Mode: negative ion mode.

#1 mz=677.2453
398.7242|5,
387.1664|100 <C18H27O9->,
305.0677|6 <C15H13O7->,
300.9985|11,
289.0714|38 <C15H13O6->,
243.0288|5,
227.2464|5,
179.0338|6,
177.0186|10 <C9H5O4->,
171.9249|6,
170.0181|6,
169.0146|27 <C7H5O5->,
167.0349|10 <C8H7O4->,
163.0405|5 <C9H7O3->,
161.0248|12 <C9H5O3->,
151.0399|15 <C8H7O3->,
137.0245|12 <C7H5O3->,
128.8916|5,
125.0245|75 <C6H5O3->,
123.0456|13 <C7H7O2->,
123.0090|6,
109.0291|6 <C6H5O2->,
101.0244|7 <C4H5O3->,
96.9600|12,
93.0337|5 <C6H5O->,
71.0137|7 <C3H3O2->,
70.0704|11,
70.0671|7,
61.9882|6,
59.0138|35 <C2H3O2->,
57.0344|6 <C3H5O->
Best ion formula, uncertain: C33H41O15-. Collision energy 27.5.

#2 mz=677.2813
387.1654|8 <C18H27O9->,
290.0759|8,
289.0719|100 <C15H13O6->,
245.0819|18 <C14H13O4->,
227.0716|2,
205.0500|9 <C11H9O4->,
203.0714|14 <C12H11O3->,
202.0639|3,
197.0280|2,
188.0476|4,
187.0400|5 <C11H7O3->,
179.0351|6 <C9H7O4->,
165.0193|5 <C8H5O4->,
164.0113|4,
161.0609|6 <C10H9O2->,
161.0241|2,
159.0451|3,
151.0405|11 <C8H7O3->,
149.0244|7 <C8H5O3->,
139.0401|4,
137.0245|11 <C7H5O3->,
135.0453|3,
125.0246|17 <C6H5O3->,
123.0453|20 <C7H7O2->,
121.0292|3,
120.9962|3,
109.0296|24 <C6H5O2->,
97.0296|7 <C5H5O2->,
95.0502|5 <C6H7O->,
83.0137|4,
81.0343|3,
71.0137|2,
61.9882|3,
59.0137|5 <C2H3O2->,
57.0344|2
Best ion formula, uncertain: C34H45O14-. Collision energy 27.5.

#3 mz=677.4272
645.3809|5,
518.0058|3,
498.3655|19,
497.3634|100 <C32H49O4->,
497.2899|5,
395.1459|4,
380.1359|3,
343.4066|3,
335.0121|3,
281.2508|4,
228.8389|3,
209.1183|12 <C12H17O3->,
179.0564|10 <C6H11O6->,
178.9838|3,
152.9957|7,
119.0349|4,
113.0244|5 <C5H5O3->,
101.0245|6 <C4H5O3->,
89.0245|22 <C3H5O3->,
78.9588|15,
71.0138|18 <C3H3O2->,
61.9883|4,
59.0137|15 <C2H3O2->,
51.9076|3
Best ion formula, uncertain: C38H61O10-. Collision energy 27.5.

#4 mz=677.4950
677.4970|100 <C36H65N6O6- (precursor)>,
659.4861|1 <C36H63N6O5->,
593.4393|1,
550.4321|1,
452.3339|1,
451.3295|6 <C24H43N4O4->,
450.3458|1 <C24H44N5O3->,
433.3177|1 <C24H41N4O3->,
367.2726|1 <C19H35N4O3->,
341.2926|1 <C18H37N4O2->,
333.2294|1,
324.2661|1,
309.2185|1,
242.1870|1 <C12H24N3O2->,
226.1639|1,
225.1609|11 <C12H21N2O2->,
224.1765|3 <C12H22N3O->,
207.1507|1 <C12H19N2O->,
126.0563|1,
125.0721|1 <C6H9N2O->,
108.0457|1,
107.0615|1,
84.0536|1,
83.0503|17 <C5H7O->,
81.0346|7 <C5H5O->
Best ion formula, uncertain: C36H65N6O6-. Collision energy 27.5.

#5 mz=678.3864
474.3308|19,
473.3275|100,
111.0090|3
No annotation. Collision energy 27.5.

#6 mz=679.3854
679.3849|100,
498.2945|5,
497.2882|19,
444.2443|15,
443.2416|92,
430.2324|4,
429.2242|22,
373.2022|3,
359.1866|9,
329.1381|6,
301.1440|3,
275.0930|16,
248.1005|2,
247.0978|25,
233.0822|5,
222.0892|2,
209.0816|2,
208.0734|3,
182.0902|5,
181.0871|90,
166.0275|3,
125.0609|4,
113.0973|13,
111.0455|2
C40H55O9-; most likely C40H56O9 as [M-H]-. No structure assigned. Collision energy 27.5.

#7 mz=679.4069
458.3363|18,
457.3328|100 <C29H45O4->,
61.9884|3,
59.0139|13 <C2H3O2->
Best ion formula, uncertain: C37H59O11-. Collision energy 27.5.

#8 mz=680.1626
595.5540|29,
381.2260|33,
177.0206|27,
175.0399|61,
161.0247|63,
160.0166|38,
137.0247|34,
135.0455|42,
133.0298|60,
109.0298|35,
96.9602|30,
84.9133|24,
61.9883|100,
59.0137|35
By mass alone: 109.0298 C6H5O2-, 59.0137 C2H3O2-. Collision energy 27.5.

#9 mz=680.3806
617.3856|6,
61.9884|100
Formula candidates: C39H54NO9- (score 0.68, explains 93%). Collision energy 27.5.

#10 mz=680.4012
648.1660|3,
638.3992|22,
637.3958|100 <C35H57O10->,
489.3228|27 <C29H45O6->,
475.3470|8,
371.2439|2,
289.0704|2,
171.0195|2,
170.0179|2,
169.0143|5 <C7H5O5->,
161.0456|10 <C6H9O5->,
159.0298|3,
143.0346|2,
126.0278|2,
125.0246|8 <C6H5O3->,
113.0246|10 <C5H5O3->,
111.0090|4 <C5H3O3->,
101.0245|18 <C4H5O3->,
99.0089|4 <C4H3O3->,
96.9604|2,
95.0141|2,
89.0245|4,
87.0087|3,
85.0296|10 <C4H5O2->,
83.0141|3,
73.0295|8 <C3H5O2->,
71.0139|20 <C3H3O2->,
61.9883|4,
59.0138|12 <C2H3O2->
Best ion formula, uncertain: C36H58NO11-. Collision energy 27.5.

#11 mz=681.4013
681.4014|100 <C40H57O9- (precursor)>,
666.3800|2,
664.3998|3,
663.3903|11 <C40H55O8->,
637.4066|1,
623.3863|1,
622.3868|2,
487.3446|2 <C30H47O5->,
469.3320|2 <C30H45O4->,
354.7950|1,
211.0616|2 <C10H11O5->,
193.0508|4 <C10H9O4->,
177.0195|4 <C9H5O4->,
176.0437|3,
175.0402|39 <C10H7O3->,
161.0222|2,
160.0167|32,
151.0403|13 <C8H7O3->,
149.0609|3 <C9H9O2->,
149.0250|1,
147.0461|1,
139.0399|1,
137.0246|2 <C7H5O3->,
136.0169|7 <C7H4O3-•>,
135.0456|1,
134.0378|8 <C8H6O2-•>,
133.0299|16 <C8H5O2->,
132.0220|7,
125.0610|1,
123.0454|1,
121.0295|2 <C7H5O2->,
105.0350|3 <C7H5O->,
73.0295|2 <C3H5O2->,
61.9883|2,
59.0139|1
C40H57O9-; most likely C40H58O9 as [M-H]-. No structure assigned. Collision energy 27.5.

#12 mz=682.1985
655.1078|6,
647.3812|10,
620.2064|22,
619.2039|100,
596.8724|6,
503.2083|7,
474.3328|7,
473.3289|11,
467.1923|39 <C23H31O10->,
460.3161|9,
179.0344|6 <C9H7O4->,
169.0143|47 <C7H5O5->,
165.0556|9 <C9H9O3->,
161.0248|7 <C9H5O3->,
151.0035|10,
139.0043|8,
125.0246|39 <C6H5O3->,
123.0454|12 <C7H7O2->,
123.0090|12,
121.0302|8 <C7H5O2->,
116.9288|6,
113.0249|8 <C5H5O3->,
111.0086|7 <C5H3O3->,
109.0301|5 <C6H5O2->,
108.0221|7,
107.0142|16,
101.0245|7 <C4H5O3->,
99.9261|10,
89.0244|6 <C3H5O3->,
88.9882|33 <C2HO4->,
87.0089|5 <C3H3O3->,
83.0138|7 <C4H3O2->,
71.0138|20 <C3H3O2->,
70.9245|11,
61.9883|62,
59.0138|19 <C2H3O2->
Best ion formula, uncertain: C30H36NO17-. Collision energy 27.5.

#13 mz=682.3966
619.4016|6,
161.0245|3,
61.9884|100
Formula candidates: C39H56NO9- (score 0.67, explains 86%). Collision energy 27.5.

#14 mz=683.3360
648.3651|20,
647.3581|90 <C39H51O8->,
633.2968|5,
621.3698|6,
603.3674|10,
471.3496|6 <C30H47O4->,
448.1698|5,
384.2051|5,
292.7880|5,
277.2176|5 <C18H29O2->,
167.0361|10 <C8H7O4->,
161.0247|51 <C9H5O3->,
145.0294|7 <C9H5O2->,
139.0394|5 <C7H7O3->,
137.0247|7 <C7H5O3->,
135.0453|8 <C8H7O2->,
133.0295|15 <C8H5O2->,
125.0244|5 <C6H5O3->,
123.0453|21 <C7H7O2->,
109.0295|5 <C6H5O2->,
96.8642|5,
88.9882|9 <C2HO4->,
80.9168|6,
72.9937|4,
68.9929|37,
61.9883|100
Best ion formula, uncertain: C39H52ClO8-. Collision energy 27.5.

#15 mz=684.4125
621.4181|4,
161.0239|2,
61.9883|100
Formula candidates: C39H58NO9- (score 0.73, explains 91%). Collision energy 27.5.

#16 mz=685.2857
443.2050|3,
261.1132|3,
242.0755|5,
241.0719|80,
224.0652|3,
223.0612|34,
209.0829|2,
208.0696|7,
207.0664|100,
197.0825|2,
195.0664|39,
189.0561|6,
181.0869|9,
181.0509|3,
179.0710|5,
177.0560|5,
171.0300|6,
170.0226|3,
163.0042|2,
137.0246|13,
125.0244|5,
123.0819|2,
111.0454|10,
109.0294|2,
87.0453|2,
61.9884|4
By mass alone: 171.0300 C7H7O5-, 111.0454 C6H7O2-. Collision energy 27.5.

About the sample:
Organism listed for the study: Callistemon rigidus
Instrument: Q Exactive
Title: Reference metabolome of Callistemon rigidus, several tissues, redundant spectra removed
